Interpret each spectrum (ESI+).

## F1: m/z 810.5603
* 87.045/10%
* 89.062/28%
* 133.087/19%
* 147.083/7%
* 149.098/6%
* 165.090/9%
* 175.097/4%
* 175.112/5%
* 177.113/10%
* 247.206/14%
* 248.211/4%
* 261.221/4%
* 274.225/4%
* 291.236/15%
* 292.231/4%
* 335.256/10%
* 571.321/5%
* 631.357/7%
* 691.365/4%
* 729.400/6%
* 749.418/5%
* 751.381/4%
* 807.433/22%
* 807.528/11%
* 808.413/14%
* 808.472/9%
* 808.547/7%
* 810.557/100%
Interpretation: Ion formula probably C41H80NO14+. A better scan would help confirm this. Retention 6.4 min.

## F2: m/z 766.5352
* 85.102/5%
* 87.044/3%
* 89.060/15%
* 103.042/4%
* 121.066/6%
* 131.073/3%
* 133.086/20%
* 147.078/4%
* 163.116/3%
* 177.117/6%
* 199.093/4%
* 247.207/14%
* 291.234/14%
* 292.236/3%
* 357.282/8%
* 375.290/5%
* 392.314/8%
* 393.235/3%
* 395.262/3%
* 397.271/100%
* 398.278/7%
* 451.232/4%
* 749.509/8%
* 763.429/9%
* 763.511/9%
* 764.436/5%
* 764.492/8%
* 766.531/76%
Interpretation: Ion formula probably C39H76NO13+. A better scan would help confirm this. Retention 6.4 min.

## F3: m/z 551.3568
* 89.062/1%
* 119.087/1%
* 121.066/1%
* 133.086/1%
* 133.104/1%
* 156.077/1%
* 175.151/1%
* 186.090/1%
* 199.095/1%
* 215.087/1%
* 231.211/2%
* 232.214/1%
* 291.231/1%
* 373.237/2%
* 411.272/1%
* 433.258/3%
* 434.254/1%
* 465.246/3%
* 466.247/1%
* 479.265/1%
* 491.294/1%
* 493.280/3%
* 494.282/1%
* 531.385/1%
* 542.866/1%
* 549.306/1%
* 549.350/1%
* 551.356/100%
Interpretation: Ion formula probably C29H52NaO8+. Another ion of the same compound would help confirm this. Retention 6.5 min.
Fragment ions: 493.280 C25H42NaO8+ | 479.265 C24H40NaO8+ | 433.258 C23H38NaO6+ | 411.272 C21H40NaO6+ | 373.237 C21H34NaO4+ | 291.231 C17H32NaO2+ | 231.211 C17H27+ | 215.087 C17H11+ | 199.095 C8H16NaO4+ | 121.066 C8H9O+

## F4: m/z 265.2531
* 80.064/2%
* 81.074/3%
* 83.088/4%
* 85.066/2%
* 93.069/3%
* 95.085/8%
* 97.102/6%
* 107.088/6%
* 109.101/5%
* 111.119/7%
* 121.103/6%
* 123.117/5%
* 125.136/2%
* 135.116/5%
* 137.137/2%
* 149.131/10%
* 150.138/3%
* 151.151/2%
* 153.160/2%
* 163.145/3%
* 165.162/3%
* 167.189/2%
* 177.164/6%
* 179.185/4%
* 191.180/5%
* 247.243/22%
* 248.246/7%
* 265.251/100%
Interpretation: Neutral losses: H2O to 247.243. Fragments with one fitting formula: 109.101 C8H13+, 97.102 C7H13+, 95.085 C7H11+. Retention 6.5 min.

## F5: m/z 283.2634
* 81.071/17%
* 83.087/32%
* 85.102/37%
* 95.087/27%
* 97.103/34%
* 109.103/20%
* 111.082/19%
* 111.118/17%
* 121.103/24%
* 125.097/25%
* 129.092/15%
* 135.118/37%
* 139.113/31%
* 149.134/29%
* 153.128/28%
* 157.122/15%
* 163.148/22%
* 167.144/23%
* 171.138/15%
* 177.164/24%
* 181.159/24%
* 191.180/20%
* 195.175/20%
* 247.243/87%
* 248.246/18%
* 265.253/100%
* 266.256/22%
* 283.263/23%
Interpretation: Ion formula C18H35O2+; adduct and structure open. A better scan would help confirm this. Retention 6.5 min.
Fragment ions: 283.263 C18H35O2+ precursor | 247.243 C18H31+ | 195.175 C13H23O+ | 181.159 C12H21O+ | 171.138 C10H19O2+ | 167.144 C11H19O+ | 153.128 C10H17O+ | 149.134 C11H17+ | 139.113 C9H15O+ | 135.118 C10H15+ | 129.092 C7H13O2+ | 125.097 C8H13O+ | 121.103 C9H13+ | 111.118 C8H15+ | 111.082 C7H11O+ | 95.087 C7H11+ | 85.102 C6H13+ | 81.071 C6H9+

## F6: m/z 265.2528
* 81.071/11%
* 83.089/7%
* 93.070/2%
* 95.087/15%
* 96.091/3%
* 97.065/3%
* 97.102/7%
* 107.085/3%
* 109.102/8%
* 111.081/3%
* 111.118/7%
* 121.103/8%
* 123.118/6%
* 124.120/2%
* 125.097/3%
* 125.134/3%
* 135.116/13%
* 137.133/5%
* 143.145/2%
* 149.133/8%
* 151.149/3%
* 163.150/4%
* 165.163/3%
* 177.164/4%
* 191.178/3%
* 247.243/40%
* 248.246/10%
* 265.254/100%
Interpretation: C18H33O+; most likely C18H34O2 as [M+H-H2O]+. No structure assigned. Class: Fatty Acyls. Retention 6.5 min.
Fragment ions: 265.254 C18H33O+ precursor | 247.243 C18H31+ | 177.164 C13H21+ | 163.150 C12H19+ | 151.149 C11H19+ | 149.133 C11H17+ | 137.133 C10H17+ | 135.116 C10H15+ | 125.134 C9H17+ | 125.097 C8H13O+ | 123.118 C9H15+ | 121.103 C9H13+ | 111.118 C8H15+ | 111.081 C7H11O+ | 109.102 C8H13+ | 107.085 C8H11+ | 97.102 C7H13+ | 97.065 C6H9O+ | 95.087 C7H11+ | 93.070 C7H9+ | 81.071 C6H9+

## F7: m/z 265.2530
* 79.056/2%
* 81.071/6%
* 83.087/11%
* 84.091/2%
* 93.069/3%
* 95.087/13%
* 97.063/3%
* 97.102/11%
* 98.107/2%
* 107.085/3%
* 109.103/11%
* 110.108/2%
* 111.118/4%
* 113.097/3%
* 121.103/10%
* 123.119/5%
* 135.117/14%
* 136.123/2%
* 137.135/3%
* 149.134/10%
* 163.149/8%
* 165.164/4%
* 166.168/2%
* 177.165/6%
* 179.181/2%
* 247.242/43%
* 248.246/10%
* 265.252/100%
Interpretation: Ion formula C18H33O+; adduct and structure open. A better scan would help confirm this. Retention 6.5 min.
Fragment ions: 265.252 C18H33O+ precursor | 247.242 C18H31+ | 179.181 C13H23+ | 177.165 C13H21+ | 165.164 C12H21+ | 163.149 C12H19+ | 149.134 C11H17+ | 135.117 C10H15+ | 113.097 C7H13O+ | 111.118 C8H15+ | 97.102 C7H13+ | 95.087 C7H11+ | 93.069 C7H9+ | 83.087 C6H11+ | 81.071 C6H9+

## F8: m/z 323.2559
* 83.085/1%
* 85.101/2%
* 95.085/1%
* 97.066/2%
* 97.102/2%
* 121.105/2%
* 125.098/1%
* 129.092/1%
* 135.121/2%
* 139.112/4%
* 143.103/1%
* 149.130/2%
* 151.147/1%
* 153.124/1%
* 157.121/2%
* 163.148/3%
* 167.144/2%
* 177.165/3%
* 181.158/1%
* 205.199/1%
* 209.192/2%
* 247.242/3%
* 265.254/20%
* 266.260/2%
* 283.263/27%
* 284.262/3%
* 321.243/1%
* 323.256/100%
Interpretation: Ion formula probably C18H36NaO3+. Retention 6.5 min.
Fragment ions: 323.256 C18H36NaO3+ precursor | 265.254 C18H33O+ | 247.242 C18H31+ | 177.165 C13H21+ | 167.144 C11H19O+ | 163.148 C12H19+ | 139.112 C9H15O+ | 129.092 C7H13O2+ | 97.102 C7H13+ | 97.066 C6H9O+ | 85.101 C6H13+ | 83.085 C6H11+

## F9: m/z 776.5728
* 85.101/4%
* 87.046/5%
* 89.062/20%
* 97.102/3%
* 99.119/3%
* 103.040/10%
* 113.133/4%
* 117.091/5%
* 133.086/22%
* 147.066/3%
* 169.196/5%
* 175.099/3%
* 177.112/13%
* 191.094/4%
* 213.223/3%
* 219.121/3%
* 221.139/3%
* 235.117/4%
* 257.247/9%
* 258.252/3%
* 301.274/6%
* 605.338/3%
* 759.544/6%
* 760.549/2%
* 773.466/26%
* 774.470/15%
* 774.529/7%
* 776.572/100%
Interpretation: C38H82NO14+; most likely C38H78O14 as [M+NH4]+. No structure assigned. Retention 6.5 min.

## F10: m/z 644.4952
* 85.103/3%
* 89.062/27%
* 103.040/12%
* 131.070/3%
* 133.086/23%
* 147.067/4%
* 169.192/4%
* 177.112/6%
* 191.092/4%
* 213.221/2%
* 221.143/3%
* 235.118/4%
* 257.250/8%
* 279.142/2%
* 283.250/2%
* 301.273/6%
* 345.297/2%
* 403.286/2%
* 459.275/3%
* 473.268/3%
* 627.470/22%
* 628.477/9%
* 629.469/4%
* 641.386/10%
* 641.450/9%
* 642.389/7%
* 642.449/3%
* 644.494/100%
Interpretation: Ion formula probably C32H70NO11+. Retention 6.6 min.

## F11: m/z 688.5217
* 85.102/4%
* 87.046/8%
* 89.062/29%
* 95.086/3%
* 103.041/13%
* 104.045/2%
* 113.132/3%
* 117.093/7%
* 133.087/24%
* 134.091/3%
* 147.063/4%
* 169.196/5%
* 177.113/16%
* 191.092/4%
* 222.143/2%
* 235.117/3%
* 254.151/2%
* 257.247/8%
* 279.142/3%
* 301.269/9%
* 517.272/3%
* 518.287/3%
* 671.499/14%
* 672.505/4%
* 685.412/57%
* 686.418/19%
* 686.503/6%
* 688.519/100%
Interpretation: Neutral losses: NH3 to 671.499. Fragments with one fitting formula: 169.196 C12H25+, 133.087 C6H13O3+, 85.102 C6H13+. Often a marker: 133.087 (polyethylene glycol unit); isomers are possible. Retention 6.6 min.

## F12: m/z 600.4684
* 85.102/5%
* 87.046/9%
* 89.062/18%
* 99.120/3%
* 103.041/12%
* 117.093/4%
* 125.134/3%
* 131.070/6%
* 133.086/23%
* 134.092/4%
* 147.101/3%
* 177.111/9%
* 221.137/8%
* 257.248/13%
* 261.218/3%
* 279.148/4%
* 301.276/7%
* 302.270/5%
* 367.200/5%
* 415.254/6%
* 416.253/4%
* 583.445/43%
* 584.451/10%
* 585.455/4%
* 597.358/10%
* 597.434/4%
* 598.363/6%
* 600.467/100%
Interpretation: Neutral losses: NH3 to 583.445. Fragments with one fitting formula: 125.134 C9H17+. Retention 6.6 min.

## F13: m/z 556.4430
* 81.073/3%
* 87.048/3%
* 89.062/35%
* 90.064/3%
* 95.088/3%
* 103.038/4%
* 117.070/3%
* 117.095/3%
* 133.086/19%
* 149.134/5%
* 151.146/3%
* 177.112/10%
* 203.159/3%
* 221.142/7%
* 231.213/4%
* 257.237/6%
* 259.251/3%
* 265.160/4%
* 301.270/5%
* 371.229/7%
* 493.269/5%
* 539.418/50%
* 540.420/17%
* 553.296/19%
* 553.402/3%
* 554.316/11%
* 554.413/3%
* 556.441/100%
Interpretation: C28H62NO9+; most likely C28H58O9 as [M+NH4]+. No structure assigned. Class: Organooxygen compounds. A better scan would help confirm this. Retention 6.6 min.
Ranked candidates for C28H58O9 [M+NH4]+: Octaethylene glycol monododecyl ether, CCCCCCCCCCCCOCCOCCOCCOCCOCCOCCOCCOCCO (0.42) | CCCCCCCOCCOCCOCCOCCOCCOCCOCCOCCOCCCCC (0.07) | CCCCCCOCCOCCOCCOCCOCCOCCOCCOCCOCCCCCC (0.04) | other (0.47)
Fragment ions: 556.441 C28H62NO9+ precursor | 539.418 C28H59O9+ | 371.229 C16H35O9+ | 231.213 C17H27+ | 221.142 C13H19NO2+• | 177.112 C8H17O4+ | 133.086 C6H13O3+ | 117.070 C9H9+

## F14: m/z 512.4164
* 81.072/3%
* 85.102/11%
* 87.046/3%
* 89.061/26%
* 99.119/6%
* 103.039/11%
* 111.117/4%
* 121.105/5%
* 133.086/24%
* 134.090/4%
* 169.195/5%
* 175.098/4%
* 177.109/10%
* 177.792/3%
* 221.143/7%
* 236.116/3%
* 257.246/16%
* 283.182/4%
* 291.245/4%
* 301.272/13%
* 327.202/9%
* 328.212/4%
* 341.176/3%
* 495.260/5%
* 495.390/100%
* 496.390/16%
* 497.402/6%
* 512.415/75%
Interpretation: Ion formula probably C26H58NO8+. A better scan would help confirm this. Retention 6.6 min.
Ranked candidates for C26H54O8 [M+NH4]+: Dodecylheptaglycol, CCCCCCCCCCCCOCCOCCOCCOCCOCCOCCOCCO (0.24) | other (0.76)
Fragment ions: 512.415 C26H58NO8+ precursor | 495.390 C26H55O8+ | 327.202 C14H31O8+ | 169.195 C12H25+ | 133.086 C6H13O3+ | 111.117 C8H15+ | 103.039 C4H7O3+ | 89.061 C4H9O2+ | 85.102 C6H13+

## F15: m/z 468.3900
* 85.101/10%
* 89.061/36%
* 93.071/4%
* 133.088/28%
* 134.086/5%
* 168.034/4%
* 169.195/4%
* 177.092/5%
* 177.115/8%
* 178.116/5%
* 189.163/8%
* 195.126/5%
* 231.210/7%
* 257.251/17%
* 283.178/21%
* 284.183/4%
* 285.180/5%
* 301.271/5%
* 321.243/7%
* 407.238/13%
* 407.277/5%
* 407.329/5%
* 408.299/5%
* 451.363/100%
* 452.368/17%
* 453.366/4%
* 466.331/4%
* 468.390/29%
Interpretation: Ion formula probably C24H54NO7+. A better scan would help confirm this. Retention 6.7 min.

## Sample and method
Species: Homo sapiens
MS platform: maXis
Study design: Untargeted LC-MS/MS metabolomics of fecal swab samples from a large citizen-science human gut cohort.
Clinical group: unhealthy (not otherwise specified)
Material: feces
Extract: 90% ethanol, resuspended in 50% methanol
Study: AmericanGut3K dataset
Repository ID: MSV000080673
